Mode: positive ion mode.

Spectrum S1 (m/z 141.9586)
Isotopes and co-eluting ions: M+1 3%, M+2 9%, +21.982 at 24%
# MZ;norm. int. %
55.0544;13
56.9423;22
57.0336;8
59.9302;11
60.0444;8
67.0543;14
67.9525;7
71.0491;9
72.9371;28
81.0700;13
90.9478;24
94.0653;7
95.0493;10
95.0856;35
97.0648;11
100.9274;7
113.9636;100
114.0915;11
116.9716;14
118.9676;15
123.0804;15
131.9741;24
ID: Reads as inorganic or metal-containing ion. Retention 3.1 min. Collision energy 25.

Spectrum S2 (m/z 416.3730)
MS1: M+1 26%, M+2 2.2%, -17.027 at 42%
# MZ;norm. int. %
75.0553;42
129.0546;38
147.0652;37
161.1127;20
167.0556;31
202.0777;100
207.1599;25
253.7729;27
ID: Ion formula probably C24H50NO4+. Retention 3.1 min. Collision energy 25.

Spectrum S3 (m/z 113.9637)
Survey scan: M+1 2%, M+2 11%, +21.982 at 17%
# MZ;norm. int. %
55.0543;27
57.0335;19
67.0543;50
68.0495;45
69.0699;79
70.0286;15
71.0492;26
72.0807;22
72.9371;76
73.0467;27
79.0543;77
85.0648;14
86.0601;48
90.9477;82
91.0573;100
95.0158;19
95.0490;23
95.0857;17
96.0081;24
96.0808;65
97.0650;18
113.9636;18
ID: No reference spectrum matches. No confident formula. Retention 3.1 min. Collision energy 25.

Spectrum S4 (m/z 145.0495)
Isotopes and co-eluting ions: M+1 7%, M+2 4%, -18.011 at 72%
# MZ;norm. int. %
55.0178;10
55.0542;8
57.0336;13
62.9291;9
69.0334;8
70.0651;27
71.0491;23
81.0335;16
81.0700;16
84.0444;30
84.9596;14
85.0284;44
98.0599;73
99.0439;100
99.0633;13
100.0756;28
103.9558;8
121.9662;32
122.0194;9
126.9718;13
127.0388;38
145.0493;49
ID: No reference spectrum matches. No confident formula. Neutral losses: H2O to 127.0388, CH2O2 to 99.0439, C2H4O2 to 85.0284, C2H2O3 to 71.0491. Low-mass fragments fit 127.0388 C6H7O3+, 99.0439 C5H7O2+, 85.0284 C4H5O2+. Retention 3.2 min. Collision energy 25.

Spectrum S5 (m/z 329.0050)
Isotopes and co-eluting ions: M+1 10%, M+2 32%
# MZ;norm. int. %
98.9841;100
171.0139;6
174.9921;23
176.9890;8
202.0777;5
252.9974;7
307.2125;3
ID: Ion formula probably C9H19Cl3O4P+. What was isolated is the M+2 isotope of that ion. Retention 3.3 min. Collision energy 25.

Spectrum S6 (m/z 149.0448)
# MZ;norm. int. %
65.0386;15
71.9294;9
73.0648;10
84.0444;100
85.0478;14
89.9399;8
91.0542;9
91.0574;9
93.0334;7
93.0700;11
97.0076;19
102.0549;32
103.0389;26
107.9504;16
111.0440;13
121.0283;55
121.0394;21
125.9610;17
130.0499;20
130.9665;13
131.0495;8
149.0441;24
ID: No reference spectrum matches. No confident formula. Low-mass fragments fit 111.0440 C6H7O2+, 103.0389 C4H7O3+, 84.0444 C4H6NO+. Often a marker: 84.0444 (glutamate or glutamine fragment); isomers are possible. The spectrum may be mixed. Retention 3.3 min. Collision energy 25.

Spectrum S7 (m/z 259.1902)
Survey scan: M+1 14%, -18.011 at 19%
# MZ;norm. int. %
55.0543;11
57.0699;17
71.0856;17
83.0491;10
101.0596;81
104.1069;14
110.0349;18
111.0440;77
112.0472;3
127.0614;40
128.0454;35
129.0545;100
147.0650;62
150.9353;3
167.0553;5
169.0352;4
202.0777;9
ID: Likely Mono(2-ethylhexyl) adipate, CCCCC(CC)COC(=O)CCCCC(=O)O or a close isomer (C14H26O4, [M+H]+). Class: Fatty Acyls. Retention 3.3 min. Collision energy 25.
Possible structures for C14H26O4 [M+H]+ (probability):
  Mono(2-ethylhexyl) adipate, CCCCC(CC)COC(=O)CCCCC(=O)O (0.20)
  Diisobutyl adipate, CC(C)COC(=O)CCCCC(=O)OCC(C)C (0.04)
  other (0.76)

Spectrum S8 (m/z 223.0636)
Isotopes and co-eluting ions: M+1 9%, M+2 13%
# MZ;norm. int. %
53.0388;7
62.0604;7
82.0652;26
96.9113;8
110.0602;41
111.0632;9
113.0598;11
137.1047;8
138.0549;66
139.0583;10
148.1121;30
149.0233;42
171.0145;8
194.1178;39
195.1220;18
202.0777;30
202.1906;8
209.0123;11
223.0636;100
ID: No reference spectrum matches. No confident formula. Low-mass fragments fit 113.0598 C6H9O2+, 110.0602 C6H8NO+, 82.0652 C5H8N+. Retention 3.4 min. Collision energy 25.

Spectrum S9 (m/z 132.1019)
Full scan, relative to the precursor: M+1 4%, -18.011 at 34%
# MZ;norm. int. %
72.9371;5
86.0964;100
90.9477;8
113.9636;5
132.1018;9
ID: [M+H]+ of C6H13NO2; a weak lead is Isoleucine, CCC(C)C(N)C(=O)O or something close to it. Retention 3.5 min. Collision energy 25.
Possible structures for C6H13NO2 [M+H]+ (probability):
  Isoleucine, CCC(C)C(N)C(=O)O (0.61)
  Leucine, CC(C)CC(N)C(=O)O (0.06)
  other (0.33)

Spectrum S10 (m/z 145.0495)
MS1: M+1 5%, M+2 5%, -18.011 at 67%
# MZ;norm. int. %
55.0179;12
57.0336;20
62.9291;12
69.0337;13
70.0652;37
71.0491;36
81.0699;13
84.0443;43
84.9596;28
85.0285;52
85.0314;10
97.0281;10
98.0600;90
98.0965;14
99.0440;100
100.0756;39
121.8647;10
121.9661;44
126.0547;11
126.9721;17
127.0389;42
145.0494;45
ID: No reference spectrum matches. No confident formula. Neutral losses: H2O to 127.0389, CH2O2 to 99.0440, C2H4O2 to 85.0285, C2H2O3 to 71.0491. Low-mass fragments fit 99.0440 C5H7O2+, 85.0285 C4H5O2+, 84.0443 C4H6NO+. Often a marker: 84.0443 (glutamate or glutamine fragment); isomers are possible. Retention 3.6 min. Collision energy 25.

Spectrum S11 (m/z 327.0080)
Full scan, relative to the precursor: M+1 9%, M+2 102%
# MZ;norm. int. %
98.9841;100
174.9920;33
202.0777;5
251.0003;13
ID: Ion formula probably C9H19Cl3O4P+. Retention 3.6 min. Collision energy 25.
Possible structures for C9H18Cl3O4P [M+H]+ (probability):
  Tris(2-chloropropyl) phosphate, CC(Cl)COP(=O)(OCC(C)Cl)OCC(C)Cl (0.22)
  Tris(1-chloro-2-propyl)phosphate, CC(CCl)OP(=O)(OC(C)CCl)OC(C)CCl (0.17)
  bis(1-chloropropan-2-yl) 2-chloropropyl phosphate, CC(Cl)COP(=O)(OC(C)CCl)OC(C)CCl (0.06)
  1-chloropropan-2-yl bis(2-chloropropyl) phosphate, CC(Cl)COP(=O)(OCC(C)Cl)OC(C)CCl (0.04)
  Tris(3-chloropropyl) phosphate, O=P(OCCCCl)(OCCCCl)OCCCCl (0.04)
  other (0.47)

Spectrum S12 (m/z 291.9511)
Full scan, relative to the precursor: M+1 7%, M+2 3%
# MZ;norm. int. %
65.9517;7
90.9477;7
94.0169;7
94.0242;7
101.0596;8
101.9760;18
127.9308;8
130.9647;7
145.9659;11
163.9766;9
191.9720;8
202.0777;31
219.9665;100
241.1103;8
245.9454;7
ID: Reads as inorganic or metal-containing ion. Retention 3.7 min. Collision energy 25.

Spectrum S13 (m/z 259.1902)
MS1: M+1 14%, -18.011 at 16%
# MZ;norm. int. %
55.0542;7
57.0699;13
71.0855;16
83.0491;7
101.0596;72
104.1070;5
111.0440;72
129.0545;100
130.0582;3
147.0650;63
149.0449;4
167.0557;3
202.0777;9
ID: Assigned ions: 129.0545 C6H9O3+, 111.0440 C6H7O2+, 101.0596 C5H9O2+. Likely Mono(2-ethylhexyl) adipate, CCCCC(CC)COC(=O)CCCCC(=O)O or a close isomer (C14H26O4, [M+H]+). Retention 3.8 min. Collision energy 25.
Possible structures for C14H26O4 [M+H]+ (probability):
  Mono(2-ethylhexyl) adipate, CCCCC(CC)COC(=O)CCCCC(=O)O (0.20)
  Diisobutyl adipate, CC(C)COC(=O)CCCCC(=O)OCC(C)C (0.04)
  other (0.76)

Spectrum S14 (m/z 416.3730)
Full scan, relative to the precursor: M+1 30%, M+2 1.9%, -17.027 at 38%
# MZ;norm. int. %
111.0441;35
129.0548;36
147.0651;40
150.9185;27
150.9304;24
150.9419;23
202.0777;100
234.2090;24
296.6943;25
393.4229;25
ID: Composition C24H50NO4+; not identified further. A better scan would help confirm this. Retention 3.9 min. Collision energy 25.

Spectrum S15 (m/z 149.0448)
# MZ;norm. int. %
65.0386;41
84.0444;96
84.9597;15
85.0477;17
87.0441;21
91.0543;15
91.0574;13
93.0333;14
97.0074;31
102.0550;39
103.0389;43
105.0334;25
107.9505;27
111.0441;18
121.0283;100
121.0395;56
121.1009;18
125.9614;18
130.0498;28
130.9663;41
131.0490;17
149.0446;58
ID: Ion formula probably C5H9O5+. The call may need more than this one scan. The spectrum may be mixed. Retention 3.9 min. Collision energy 25.

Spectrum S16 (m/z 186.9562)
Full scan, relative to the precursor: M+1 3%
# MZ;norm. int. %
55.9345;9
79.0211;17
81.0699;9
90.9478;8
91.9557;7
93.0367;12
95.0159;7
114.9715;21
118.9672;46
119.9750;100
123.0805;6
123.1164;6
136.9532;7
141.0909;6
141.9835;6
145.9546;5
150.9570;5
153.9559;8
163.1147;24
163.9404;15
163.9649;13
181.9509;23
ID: Reads as inorganic or metal-containing ion. Retention 4.0 min. Collision energy 25.

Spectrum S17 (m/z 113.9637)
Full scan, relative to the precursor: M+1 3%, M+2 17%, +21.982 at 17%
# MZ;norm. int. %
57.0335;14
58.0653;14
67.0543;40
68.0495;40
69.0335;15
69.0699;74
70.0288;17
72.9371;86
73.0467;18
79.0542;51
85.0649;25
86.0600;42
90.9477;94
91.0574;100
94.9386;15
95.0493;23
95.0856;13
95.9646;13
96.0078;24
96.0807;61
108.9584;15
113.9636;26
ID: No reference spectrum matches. No confident formula. Retention 4.0 min. Collision energy 25.

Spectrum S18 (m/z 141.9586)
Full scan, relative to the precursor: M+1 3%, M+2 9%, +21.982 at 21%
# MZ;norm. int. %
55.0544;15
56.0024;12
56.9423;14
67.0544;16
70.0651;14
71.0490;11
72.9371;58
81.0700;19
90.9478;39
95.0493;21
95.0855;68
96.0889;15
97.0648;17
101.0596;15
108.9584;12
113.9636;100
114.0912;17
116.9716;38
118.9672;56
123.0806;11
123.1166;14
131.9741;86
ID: Reads as inorganic or metal-containing ion. Retention 4.2 min. Collision energy 25.

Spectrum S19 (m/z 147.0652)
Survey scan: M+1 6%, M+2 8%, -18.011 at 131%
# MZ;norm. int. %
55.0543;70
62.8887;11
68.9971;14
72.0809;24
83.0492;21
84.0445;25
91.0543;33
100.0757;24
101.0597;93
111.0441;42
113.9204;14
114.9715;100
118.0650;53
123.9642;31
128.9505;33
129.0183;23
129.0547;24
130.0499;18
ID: Composition C6H11O4+; not identified further. Much of the strong signal is not assigned to this ion. Retention 4.2 min. Collision energy 25.

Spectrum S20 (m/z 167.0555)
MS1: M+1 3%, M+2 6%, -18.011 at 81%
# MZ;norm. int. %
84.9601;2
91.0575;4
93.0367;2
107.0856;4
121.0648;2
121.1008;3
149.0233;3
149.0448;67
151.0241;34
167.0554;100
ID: Ion C6H7N4O2+, likely [M+H]+ of C6H6N4O2; structure open. A better scan would help confirm this. Retention 4.2 min. Collision energy 25.
Possible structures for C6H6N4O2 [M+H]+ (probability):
  3-Methylxanthine, Cn1c(=O)[nH]c(=O)c2[nH]cnc21 (0.19)
  7-methylxanthine, Cn1cnc2nc(O)nc(O)c21 (0.04)
  7-methyl-3,9-dihydropurine-2,8-dione, Cn1c(=O)[nH]c2[nH]c(=O)ncc21 (0.03)
  other (0.74)

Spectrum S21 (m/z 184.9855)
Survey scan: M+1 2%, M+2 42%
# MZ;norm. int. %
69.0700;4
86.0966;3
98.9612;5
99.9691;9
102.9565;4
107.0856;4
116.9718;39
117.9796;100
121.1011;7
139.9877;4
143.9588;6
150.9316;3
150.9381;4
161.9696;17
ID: Reads as inorganic or metal-containing ion. Retention 4.2 min. Collision energy 25.

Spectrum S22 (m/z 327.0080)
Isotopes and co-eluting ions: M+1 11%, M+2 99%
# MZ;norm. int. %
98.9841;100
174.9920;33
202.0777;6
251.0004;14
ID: Ion formula probably C9H19Cl3O4P+. Retention 4.3 min. Collision energy 25.
Possible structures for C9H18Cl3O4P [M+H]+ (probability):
  Tris(2-chloropropyl) phosphate, CC(Cl)COP(=O)(OCC(C)Cl)OCC(C)Cl (0.22)
  Tris(1-chloro-2-propyl)phosphate, CC(CCl)OP(=O)(OC(C)CCl)OC(C)CCl (0.17)
  bis(1-chloropropan-2-yl) 2-chloropropyl phosphate, CC(Cl)COP(=O)(OC(C)CCl)OC(C)CCl (0.06)
  1-chloropropan-2-yl bis(2-chloropropyl) phosphate, CC(Cl)COP(=O)(OCC(C)Cl)OC(C)CCl (0.04)
  Tris(3-chloropropyl) phosphate, O=P(OCCCCl)(OCCCCl)OCCCCl (0.04)
  other (0.47)

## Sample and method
Organism or sample type: Homo sapiens
Acquired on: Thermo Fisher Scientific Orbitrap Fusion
Clinical group: maternal vitamin D sufficient (25-D >45 ng/mL)
Material: breast milk
Extract: methanol
Run details: chromatography: Reversed phase; Phenomenex Luna C18 (100 mm x 1 mm, 3-micron, 100 angstrom Pore); vitamin d status: High; sample source: Maternal Breast Milk MS Ionization
Title: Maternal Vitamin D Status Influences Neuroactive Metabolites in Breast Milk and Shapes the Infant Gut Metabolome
